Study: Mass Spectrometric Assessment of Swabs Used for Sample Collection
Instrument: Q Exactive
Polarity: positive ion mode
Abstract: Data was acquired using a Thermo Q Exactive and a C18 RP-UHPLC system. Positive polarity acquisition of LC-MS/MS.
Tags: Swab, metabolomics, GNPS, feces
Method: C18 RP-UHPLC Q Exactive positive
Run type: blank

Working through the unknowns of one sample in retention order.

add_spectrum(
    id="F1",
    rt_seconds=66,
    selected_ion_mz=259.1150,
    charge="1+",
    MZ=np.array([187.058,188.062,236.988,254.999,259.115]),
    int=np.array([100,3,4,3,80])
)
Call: Best ion formula, uncertain: C10H20NaO6+. Another ion of the same compound would help confirm this. Confidence 0.60.
Peak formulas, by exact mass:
- m/z 187.058 C6H12NaO5+ (loss of C4H8O)
- m/z 259.115 precursor

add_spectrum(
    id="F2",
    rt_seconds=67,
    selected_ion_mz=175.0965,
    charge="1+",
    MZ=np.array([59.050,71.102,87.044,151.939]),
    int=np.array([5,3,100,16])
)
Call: Ion C8H15O4+, likely [M+H]+ of C8H14O4; structure open. Confidence 0.78.
Peak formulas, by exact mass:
- m/z 59.050 C3H7O+
- m/z 87.044 C4H7O2+ (loss of C4H8O2)

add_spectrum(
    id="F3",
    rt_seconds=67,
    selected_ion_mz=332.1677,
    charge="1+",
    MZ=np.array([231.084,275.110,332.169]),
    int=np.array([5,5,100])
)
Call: Ion C13H27NNaO7+, likely [M+Na]+ of C13H27NO7; structure open. Another ion of the same compound would help confirm this. Confidence 0.89.
Peak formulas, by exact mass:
- m/z 231.084 C8H16NaO6+
- m/z 275.110 C10H20NaO7+ (loss of C3H7N)
- m/z 332.169 precursor

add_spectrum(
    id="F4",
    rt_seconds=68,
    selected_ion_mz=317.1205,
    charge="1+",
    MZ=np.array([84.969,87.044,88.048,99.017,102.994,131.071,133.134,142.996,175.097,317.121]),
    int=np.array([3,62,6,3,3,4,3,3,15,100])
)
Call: Best ion formula, uncertain: C12H22NaO8+. Another ion of the same compound would help confirm this. Confidence 0.72.
Peak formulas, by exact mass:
- m/z 87.044 C4H7O2+
- m/z 131.071 C6H11O3+
- m/z 142.996 C3H4NaO5+
- m/z 175.097 C8H15O4+
- m/z 317.121 precursor

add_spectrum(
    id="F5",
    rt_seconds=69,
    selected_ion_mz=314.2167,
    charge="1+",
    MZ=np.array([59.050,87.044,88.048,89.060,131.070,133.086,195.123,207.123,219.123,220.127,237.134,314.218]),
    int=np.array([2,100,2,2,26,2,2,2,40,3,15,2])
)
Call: Best ion formula, uncertain: C13H32NO7+. The call may need more than this one scan. Confidence 0.60.
Ranked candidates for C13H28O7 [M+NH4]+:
- 0.18 hexaethylene glycol monomethyl ether, COCCOCCOCCOCCOCCOCCO
- 0.04 OCCCOCCOCCOCCOCCOCCO
- 0.78 not listed
Peak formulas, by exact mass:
- m/z 87.044 C4H7O2+
- m/z 131.070 C6H11O3+
- m/z 219.123 C10H19O5+ (loss of C3H13NO2)
- m/z 237.134 C10H21O6+ (loss of C3H11NO)
- m/z 314.218 precursor

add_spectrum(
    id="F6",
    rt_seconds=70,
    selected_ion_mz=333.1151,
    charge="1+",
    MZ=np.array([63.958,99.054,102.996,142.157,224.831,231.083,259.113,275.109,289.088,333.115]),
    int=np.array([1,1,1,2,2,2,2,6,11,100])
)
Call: Best ion formula, uncertain: C12H22NaO9+. This scan alone may not settle the call.

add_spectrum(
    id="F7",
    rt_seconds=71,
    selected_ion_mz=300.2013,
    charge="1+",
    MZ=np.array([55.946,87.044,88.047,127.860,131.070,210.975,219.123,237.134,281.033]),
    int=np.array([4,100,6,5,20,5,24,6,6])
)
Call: [M+NH4]+ of C12H26O7; a weak lead is Hexaethylene glycol, OCCOCCOCCOCCOCCOCCO or something close to it. Confidence 0.60.
Ranked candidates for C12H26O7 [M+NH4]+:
- 0.38 Hexaethylene glycol, OCCOCCOCCOCCOCCOCCO
- 0.62 not listed
Peak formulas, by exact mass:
- m/z 87.044 C4H7O2+
- m/z 131.070 C6H11O3+
- m/z 219.123 C10H19O5+ (loss of C2H11NO2)
- m/z 237.134 C10H21O6+ (loss of C2H9NO)

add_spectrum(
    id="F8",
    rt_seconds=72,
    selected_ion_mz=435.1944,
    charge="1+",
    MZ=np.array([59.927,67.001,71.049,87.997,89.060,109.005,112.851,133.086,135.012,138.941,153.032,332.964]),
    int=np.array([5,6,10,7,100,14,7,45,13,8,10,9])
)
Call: Fragments with one fitting formula: 89.060 C4H9O2+, 71.049 C4H7O+. Often a marker: 89.060 (polyethylene glycol unit); isomers are possible. No formula scored well. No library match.

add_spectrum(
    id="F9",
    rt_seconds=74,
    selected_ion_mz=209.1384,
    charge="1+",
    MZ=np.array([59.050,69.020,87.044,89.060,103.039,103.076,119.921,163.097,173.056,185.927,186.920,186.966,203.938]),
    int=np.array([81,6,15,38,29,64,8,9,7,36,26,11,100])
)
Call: The ion is C9H21O5+. Class: Organooxygen compounds. Confidence 1.00.
Peak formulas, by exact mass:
- m/z 59.050 C3H7O+
- m/z 87.044 C4H7O2+
- m/z 89.060 C4H9O2+
- m/z 103.039 C4H7O3+
- m/z 103.076 C5H11O2+
- m/z 163.097 C7H15O4+ (loss of C2H6O)

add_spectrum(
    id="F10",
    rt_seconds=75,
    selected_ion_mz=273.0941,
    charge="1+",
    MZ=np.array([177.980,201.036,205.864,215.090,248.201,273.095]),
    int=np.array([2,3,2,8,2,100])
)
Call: Best ion formula, uncertain: C10H18NaO7+. This scan alone may not settle the call. Confidence 0.71.
Peak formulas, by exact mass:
- m/z 201.036 C6H10NaO6+ (loss of C4H8O)
- m/z 215.090 C8H16NaO5+ (loss of C2H2O2)
- m/z 273.095 precursor

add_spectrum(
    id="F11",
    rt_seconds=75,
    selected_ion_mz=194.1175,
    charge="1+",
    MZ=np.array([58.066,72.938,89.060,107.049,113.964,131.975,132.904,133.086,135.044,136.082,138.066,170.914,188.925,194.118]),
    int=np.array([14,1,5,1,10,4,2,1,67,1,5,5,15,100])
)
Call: [M]+ of C11H16NO2; a weak lead is (4-carboxyphenyl)methyl-trimethylazanium, C[N+](C)(C)Cc1ccc(C(=O)O)cc1 or something close to it. Confidence 0.51.
Ranked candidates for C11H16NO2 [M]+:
- 0.50 (4-carboxyphenyl)methyl-trimethylazanium, C[N+](C)(C)Cc1ccc(C(=O)O)cc1
- 0.03 (3-carboxyphenyl)methyl-trimethylazanium, C[N+](C)(C)Cc1cccc(C(=O)O)c1
- 0.47 not listed
Peak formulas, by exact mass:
- m/z 58.066 C3H8N+
- m/z 135.044 C8H7O2+ (loss of C3H9N)
- m/z 194.118 precursor

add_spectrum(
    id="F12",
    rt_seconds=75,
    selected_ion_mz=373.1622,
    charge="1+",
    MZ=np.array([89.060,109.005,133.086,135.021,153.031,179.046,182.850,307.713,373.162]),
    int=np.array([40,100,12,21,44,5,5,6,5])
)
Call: Fragments with one fitting formula: 89.060 C4H9O2+. Often a marker: 89.060 (polyethylene glycol unit); isomers are possible. Ranked ion formulas (unconfirmed): C14H30O9P+ 0.46; C19H26NaO6+ 0.25. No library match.

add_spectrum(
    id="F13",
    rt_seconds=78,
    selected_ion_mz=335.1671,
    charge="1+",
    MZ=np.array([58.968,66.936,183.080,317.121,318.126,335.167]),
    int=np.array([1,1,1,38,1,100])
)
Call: The ion is C13H28NaO8+. Another ion of the same compound would help confirm this.

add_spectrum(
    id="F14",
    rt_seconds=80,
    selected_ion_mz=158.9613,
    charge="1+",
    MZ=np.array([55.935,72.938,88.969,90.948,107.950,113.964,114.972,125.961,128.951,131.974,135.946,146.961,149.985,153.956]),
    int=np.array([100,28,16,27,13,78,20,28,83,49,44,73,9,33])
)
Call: Likely inorganic or metal-containing ion. Confidence 0.80.

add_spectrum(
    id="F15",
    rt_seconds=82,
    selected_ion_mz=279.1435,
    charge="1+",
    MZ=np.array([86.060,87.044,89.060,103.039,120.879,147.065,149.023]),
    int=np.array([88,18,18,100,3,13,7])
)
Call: Best ion formula, uncertain: C12H23O7+. Confidence 0.50.
Ranked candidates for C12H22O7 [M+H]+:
- 0.43 1,4,7,10,13,16-hexaoxacyclooctadecan-2-one, O=C1COCCOCCOCCOCCOCCO1
- 0.57 not listed
Peak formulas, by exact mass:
- m/z 87.044 C4H7O2+
- m/z 89.060 C4H9O2+
- m/z 103.039 C4H7O3+
- m/z 147.065 C6H11O4+
- m/z 149.023 C8H5O3+
